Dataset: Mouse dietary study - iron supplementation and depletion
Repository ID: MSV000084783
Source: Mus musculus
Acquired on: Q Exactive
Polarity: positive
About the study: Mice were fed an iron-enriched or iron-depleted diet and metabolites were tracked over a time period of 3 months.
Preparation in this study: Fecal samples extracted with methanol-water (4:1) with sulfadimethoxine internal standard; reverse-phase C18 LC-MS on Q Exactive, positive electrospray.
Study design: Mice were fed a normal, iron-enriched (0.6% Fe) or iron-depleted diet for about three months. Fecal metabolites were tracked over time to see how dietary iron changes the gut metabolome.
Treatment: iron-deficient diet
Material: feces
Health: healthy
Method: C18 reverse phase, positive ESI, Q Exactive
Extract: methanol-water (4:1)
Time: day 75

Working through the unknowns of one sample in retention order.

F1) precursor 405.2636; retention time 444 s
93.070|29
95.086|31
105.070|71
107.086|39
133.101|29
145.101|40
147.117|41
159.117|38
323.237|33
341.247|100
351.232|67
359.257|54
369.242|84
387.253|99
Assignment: Ion C24H37O5+, likely [M+H]+ of C24H36O5; structure open. Likely class: Steroids and steroid derivatives. Estimated probability 0.89.
Assigned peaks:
- 93.070 = C7H9+
- 95.086 = C7H11+
- 105.070 = C8H9+
- 107.086 = C8H11+
- 133.101 = C10H13+
- 145.101 = C11H13+
- 147.117 = C11H15+
- 159.117 = C12H15+
- 323.237 = C23H31O+
- 341.247 = C23H33O2+
- 351.232 = C24H31O2+
- 387.253 = C24H35O4+
Candidates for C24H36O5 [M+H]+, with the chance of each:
- 6,7-diketolithocholic acid, CC(CCC(=O)O)C1CCC2C3C(=O)C(=O)C4CC(O)CCC4(C)C3CCC12C (5%)
- CC(CCC(=O)O)C1CCC2C3CCC4CC(O)C(=O)C(=O)C4(C)C3CCC12C (4%)
- 2beta,3beta-Dihydroxy-6-oxo-5alpha-chol-7-en-24-oic acid, CC(CCC(=O)O)C1CCC2C3=CC(=O)C4CC(O)C(O)CC4(C)C3CCC21C (4%)
- other (87%)

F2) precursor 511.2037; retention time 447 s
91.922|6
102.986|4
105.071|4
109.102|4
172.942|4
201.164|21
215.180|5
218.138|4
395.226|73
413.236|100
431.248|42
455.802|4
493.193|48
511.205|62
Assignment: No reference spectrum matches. Formula candidates: C25H36ClN2O5S+ (score 0.10, explains 82%). Neutral losses: H2O to 493.193, SO3 to 431.248.

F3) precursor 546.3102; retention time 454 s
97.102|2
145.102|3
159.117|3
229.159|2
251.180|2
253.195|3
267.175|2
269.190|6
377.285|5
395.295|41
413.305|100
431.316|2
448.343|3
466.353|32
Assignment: Best ion formula, uncertain: C27H48NO8S+.

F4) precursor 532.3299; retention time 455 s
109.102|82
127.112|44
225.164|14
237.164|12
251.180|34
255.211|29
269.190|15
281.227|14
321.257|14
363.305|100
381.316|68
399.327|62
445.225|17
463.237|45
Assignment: Best ion formula, uncertain: C27H50NO7S+.

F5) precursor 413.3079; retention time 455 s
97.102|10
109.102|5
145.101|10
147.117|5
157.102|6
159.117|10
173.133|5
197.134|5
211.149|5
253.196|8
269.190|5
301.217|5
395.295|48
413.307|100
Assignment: Ion C27H41O3+, likely [M+H-2H2O]+ of C27H44O5; structure open. Likely class: Steroids and steroid derivatives. Estimated probability 0.70.
Assigned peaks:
- 97.102 = C7H13+
- 109.102 = C8H13+
- 145.101 = C11H13+
- 147.117 = C11H15+
- 157.102 = C12H13+
- 159.117 = C12H15+
- 173.133 = C13H17+
- 197.134 = C15H17+
- 211.149 = C16H19+
- 253.196 = C19H25+
- 269.190 = C19H25O+
- 301.217 = C20H29O2+
- 395.295 = C27H39O2+
- 413.307 = C27H41O3+ precursor

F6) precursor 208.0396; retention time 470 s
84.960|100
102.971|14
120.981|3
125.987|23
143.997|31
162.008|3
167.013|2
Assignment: Likely calcium adduct ion: CaC7H10N3O2+. Estimated probability 0.80.

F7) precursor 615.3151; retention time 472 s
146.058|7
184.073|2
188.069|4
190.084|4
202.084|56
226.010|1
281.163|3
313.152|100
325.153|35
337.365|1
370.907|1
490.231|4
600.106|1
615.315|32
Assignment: Likely Urobilinogen, CCC1=C(C)C(Cc2[nH]c(Cc3[nH]c(CC4NC(=O)C(C)=C4CC)c(C)c3CCC(=O)O)c(CCC(=O)O)c2C)NC1=O (C33H44N4O6, [M+Na]+). Likely class: Tetrapyrroles and derivatives. Estimated probability 0.74.
Assigned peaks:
- 146.058 = C7H9NNaO+
- 202.084 = C10H13NNaO2+
- 615.315 = C33H44N4NaO6+ precursor
Candidates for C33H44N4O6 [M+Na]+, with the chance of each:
- Urobilinogen, CCC1=C(C)C(Cc2[nH]c(Cc3[nH]c(CC4NC(=O)C(C)=C4CC)c(C)c3CCC(=O)O)c(CCC(=O)O)c2C)NC1=O (74%)
- CCC1=C(C)C(Cc2[nH]c(Cc3[nH]c(CC4NC(=O)C(CC)=C4C)c(C)c3CCC(=O)O)c(CCC(=O)O)c2C)NC1=O (8%)
- other (18%)

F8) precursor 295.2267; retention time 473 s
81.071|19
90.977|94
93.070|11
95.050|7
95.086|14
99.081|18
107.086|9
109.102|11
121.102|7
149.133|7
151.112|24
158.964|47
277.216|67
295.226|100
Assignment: Composition C18H31O3+; not identified further. Estimated probability 1.00.
Assigned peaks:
- 81.071 = C6H9+
- 93.070 = C7H9+
- 95.050 = C6H7O+
- 95.086 = C7H11+
- 99.081 = C6H11O+
- 107.086 = C8H11+
- 109.102 = C8H13+
- 121.102 = C9H13+
- 149.133 = C11H17+
- 151.112 = C10H15O+
- 277.216 = C18H29O2+
- 295.226 = C18H31O3+ precursor
